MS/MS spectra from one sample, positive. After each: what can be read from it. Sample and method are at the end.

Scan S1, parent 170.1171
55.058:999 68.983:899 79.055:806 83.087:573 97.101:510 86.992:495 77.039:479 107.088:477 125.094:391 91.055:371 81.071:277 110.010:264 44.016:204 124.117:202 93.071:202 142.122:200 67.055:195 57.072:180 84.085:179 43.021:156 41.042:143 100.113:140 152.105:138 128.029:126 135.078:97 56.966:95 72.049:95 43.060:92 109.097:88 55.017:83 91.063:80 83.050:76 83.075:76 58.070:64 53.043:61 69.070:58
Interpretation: Ion C9H16NO2+, likely [M+H]+ of C9H15NO2; structure open. Some main peaks are unassigned, so the spectrum may be mixed. Elutes at 2.7 min.

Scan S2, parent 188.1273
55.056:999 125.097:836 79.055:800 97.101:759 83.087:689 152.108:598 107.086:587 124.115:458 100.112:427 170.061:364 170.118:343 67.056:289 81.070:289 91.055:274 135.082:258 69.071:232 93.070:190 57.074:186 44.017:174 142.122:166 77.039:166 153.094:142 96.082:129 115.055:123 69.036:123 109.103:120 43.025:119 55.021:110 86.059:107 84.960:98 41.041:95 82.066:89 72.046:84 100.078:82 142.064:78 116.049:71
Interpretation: Ion C9H18NO3+, likely [M+H]+ of C9H17NO3; structure open. Elutes at 2.7 min.
Peaks: 69.071 C5H9+ (C4H9NO3 lost); 72.046 C3H6NO+ (C6H12O2 lost); 77.039 C6H5+ (C3H13NO3 lost); 79.055 C6H7+ (C3H11NO3 lost); 81.070 C6H9+ (C3H9NO3 lost); 82.066 C5H8N+ (C4H10O3 lost); 86.059 C4H8NO+ (C5H10O2 lost); 91.055 C7H7+ (C2H11NO3 lost); 93.070 C7H9+ (C2H9NO3 lost); 96.082 C6H10N+ (C3H8O3 lost); 97.101 C7H13+ (C2H5NO3 lost); 100.112 C6H14N+ (C3H4O3 lost); 107.086 C8H11+ (CH7NO3 lost); 125.097 C8H13O+ (CH5NO2 lost); 135.082 C9H11O+ (2 H2O + NH3 lost); 142.122 C8H16NO+ (CH2O2 lost); 152.108 C9H14NO+ (2 H2O lost); 170.118 C9H16NO2+ (H2O lost)

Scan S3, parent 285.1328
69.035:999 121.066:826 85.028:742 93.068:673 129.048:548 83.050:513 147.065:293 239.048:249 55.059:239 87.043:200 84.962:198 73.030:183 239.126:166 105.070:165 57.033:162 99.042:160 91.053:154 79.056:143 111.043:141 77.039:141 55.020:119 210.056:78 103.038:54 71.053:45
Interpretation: Ion C14H21O6+, likely [M+H]+ of C14H20O6; structure open. Some main peaks are unassigned, so the spectrum may be mixed. Elutes at 2.9 min.

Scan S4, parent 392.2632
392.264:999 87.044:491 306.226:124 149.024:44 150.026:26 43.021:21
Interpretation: Tentative formulas, best first: C19H38NO7+ (score 0.60, explains 65%). Under C19H38NO7+: fragments: 306.226 C15H32NO5+, 149.024 C8H5O3+, 87.044 C4H7O2+. Elutes at 3.1 min.

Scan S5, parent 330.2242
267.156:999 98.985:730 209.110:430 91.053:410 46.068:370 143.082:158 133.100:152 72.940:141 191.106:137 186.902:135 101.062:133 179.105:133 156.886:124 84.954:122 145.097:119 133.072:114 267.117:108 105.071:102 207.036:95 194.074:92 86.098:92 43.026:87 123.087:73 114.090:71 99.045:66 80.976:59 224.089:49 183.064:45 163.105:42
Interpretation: By mass alone: 105.071 C8H9+, 99.045 C5H7O2+, 86.098 C5H12N+. Elutes at 3.2 min.

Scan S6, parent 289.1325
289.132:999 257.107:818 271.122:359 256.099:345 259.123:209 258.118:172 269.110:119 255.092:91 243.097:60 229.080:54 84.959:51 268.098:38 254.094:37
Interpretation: Ion C19H17N2O+, likely [M+H]+ of C19H16N2O; structure open. Elutes at 3.3 min.
Peaks: 254.094 C19H12N+ (H2O + NH3 lost); 255.092 C18H11N2+ (CH6O lost); 257.107 C18H13N2+ (CH4O lost); 259.123 C18H15N2+ (CH2O lost); 271.122 C19H15N2+ (H2O lost); 289.132 C19H17N2O+ (precursor)

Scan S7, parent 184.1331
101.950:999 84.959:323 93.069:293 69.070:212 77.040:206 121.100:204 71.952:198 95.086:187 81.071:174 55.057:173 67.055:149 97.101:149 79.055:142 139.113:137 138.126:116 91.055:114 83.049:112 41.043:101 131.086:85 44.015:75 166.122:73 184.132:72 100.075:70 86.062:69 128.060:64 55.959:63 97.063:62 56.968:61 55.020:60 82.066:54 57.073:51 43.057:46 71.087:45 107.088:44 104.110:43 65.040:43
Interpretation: The ion is C10H18NO2+. Some main peaks are unassigned, so the spectrum may be mixed. Elutes at 3.3 min.

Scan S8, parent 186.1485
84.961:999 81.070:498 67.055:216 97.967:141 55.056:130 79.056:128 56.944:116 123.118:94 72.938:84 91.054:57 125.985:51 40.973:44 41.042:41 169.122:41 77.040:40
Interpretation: The ion is C10H20NO2+. Some main peaks are unassigned, so the spectrum may be mixed. Elutes at 3.4 min.

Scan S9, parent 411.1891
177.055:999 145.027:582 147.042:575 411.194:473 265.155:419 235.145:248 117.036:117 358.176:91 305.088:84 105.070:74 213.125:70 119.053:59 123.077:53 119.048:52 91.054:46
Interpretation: [M+H]+ of C23H26N2O5, probably COc1cc(C=CC(=O)NCCCCNC(=O)C=Cc2ccc(O)cc2)ccc1O. Likely class: Cinnamic acids and derivatives. Elutes at 3.4 min.
Peaks: 91.054 C7H7+ benzyl/tropylium; 105.070 C8H9+; 123.077 C3H11N2O3+; 145.027 C9H5O2+; 177.055 C10H9O3+ feruloyl acylium; 213.125 C10H17N2O3+ (C13H10O2 lost); 235.145 C13H19N2O2+ from *NCCCCNC(=O)C=Cc1ccc(O)cc1; 265.155 C14H21N2O3+ (C9H6O2 lost); 411.194 C23H27N2O5+ (precursor)
Chance of each structure for C23H26N2O5 [M+H]+: COc1cc(C=CC(=O)NCCCCNC(=O)C=Cc2ccc(O)cc2)ccc1O: 0.72; Coumaroyl feruloylputrescine, COc1cc(C=CC(=O)N(CCCCN)C(=O)C=Cc2ccc(O)cc2)ccc1O: 0.04; not listed: 0.24

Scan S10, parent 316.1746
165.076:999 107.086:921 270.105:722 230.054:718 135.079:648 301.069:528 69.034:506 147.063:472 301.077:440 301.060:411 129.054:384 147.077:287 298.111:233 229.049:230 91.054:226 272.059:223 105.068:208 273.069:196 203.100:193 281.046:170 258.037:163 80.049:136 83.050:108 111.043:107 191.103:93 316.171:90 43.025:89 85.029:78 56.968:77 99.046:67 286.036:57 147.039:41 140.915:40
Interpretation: The ion is C15H26NO6+. Another ion of the same compound would help confirm this. Elutes at 3.4 min.

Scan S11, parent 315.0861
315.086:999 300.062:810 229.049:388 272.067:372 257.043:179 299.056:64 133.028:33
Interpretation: [M+H]+ of C17H14O6; probably Jaranol, COc1cc(O)c2c(=O)c(OC)c(-c3ccc(O)cc3)oc2c1 or a near isomer. Elutes at 3.5 min.
Peaks: 133.028 C8H5O2+ (C9H10O4 lost); 229.049 C13H9O4+ (C4H6O2 lost); 257.043 C14H9O5+ (C3H6O lost); 299.056 C16H11O6+ (CH4 lost); 315.086 C17H15O6+ (precursor)
Chance of each structure for C17H14O6 [M+H]+: Jaranol, COc1cc(O)c2c(=O)c(OC)c(-c3ccc(O)cc3)oc2c1: 0.18; 7,4'-Dihydroxy-3,6-dimethoxyflavone, COc1cc2c(=O)c(OC)c(-c3ccc(O)cc3)oc2cc1O: 0.04; Ermanin, COc1ccc(-c2oc3cc(O)cc(O)c3c(=O)c2OC)cc1: 0.04; COc1cc2oc(-c3ccc(O)cc3)c(OC)c(=O)c2cc1O (in silico): 0.04; not listed: 0.70

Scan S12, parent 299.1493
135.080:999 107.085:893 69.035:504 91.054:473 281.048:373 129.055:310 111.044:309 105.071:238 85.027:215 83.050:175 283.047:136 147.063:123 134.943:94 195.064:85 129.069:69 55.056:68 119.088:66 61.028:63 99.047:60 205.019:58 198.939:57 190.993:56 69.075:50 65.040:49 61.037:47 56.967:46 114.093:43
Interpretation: Ion C15H23O6+, likely [M+H]+ of C15H22O6; structure open. Elutes at 3.5 min.
Peaks: 55.056 C4H7+; 61.028 C2H5O2+; 65.040 C5H5+; 69.035 C4H5O+; 83.050 C5H7O+; 85.027 C4H5O2+; 91.054 C7H7+; 105.071 C8H9+ (C7H14O6 lost); 107.085 C8H11+ (C7H12O6 lost); 111.044 C6H7O2+ (C9H16O4 lost); 129.055 C6H9O3+ (C9H14O3 lost); 129.069 C10H9+ (C5H14O6 lost); 135.080 C9H11O+ (C6H12O5 lost); 195.064 C10H11O4+ (C5H12O2 lost)
Chance of each structure for C15H22O6 [M+H]+: Cc1ccc(C2OC(CO)C(O)C(C(O)CO)O2)cc1C: 0.11; not listed: 0.89

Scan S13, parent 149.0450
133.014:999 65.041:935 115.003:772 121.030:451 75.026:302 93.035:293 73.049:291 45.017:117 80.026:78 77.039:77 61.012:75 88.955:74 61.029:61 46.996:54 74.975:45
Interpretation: By mass alone: 61.029 C2H5O2+. Elutes at 3.5 min.

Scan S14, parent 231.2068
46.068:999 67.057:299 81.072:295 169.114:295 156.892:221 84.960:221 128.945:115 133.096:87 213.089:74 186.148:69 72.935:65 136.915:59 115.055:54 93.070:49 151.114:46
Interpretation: By mass alone: 133.096 C5H13N2O2+. Elutes at 3.5 min.

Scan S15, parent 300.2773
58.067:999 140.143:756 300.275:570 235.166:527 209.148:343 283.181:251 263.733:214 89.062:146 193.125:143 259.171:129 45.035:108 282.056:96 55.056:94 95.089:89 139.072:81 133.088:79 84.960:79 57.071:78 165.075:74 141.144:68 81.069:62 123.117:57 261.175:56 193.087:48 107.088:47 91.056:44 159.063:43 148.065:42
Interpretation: By mass alone: 45.035 C2H5O+. Elutes at 3.5 min.

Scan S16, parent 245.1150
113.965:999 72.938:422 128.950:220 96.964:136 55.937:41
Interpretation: The ion is C10H22KO4+. Another ion of the same compound would help confirm this. Some main peaks are unassigned, so the spectrum may be mixed. Elutes at 3.5 min.

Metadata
Source given for the study: unidentified soil organisms
Acquired on: TripleTOF 5600
Study design: Untargeted metabolomics of soil samples was used to study how soil metabolites change under different nitrogen deposition conditions.
Method: positive mode, TripleTOF 5600
Material: soil
Data set: Nitrogen deposition soil samples
Accession: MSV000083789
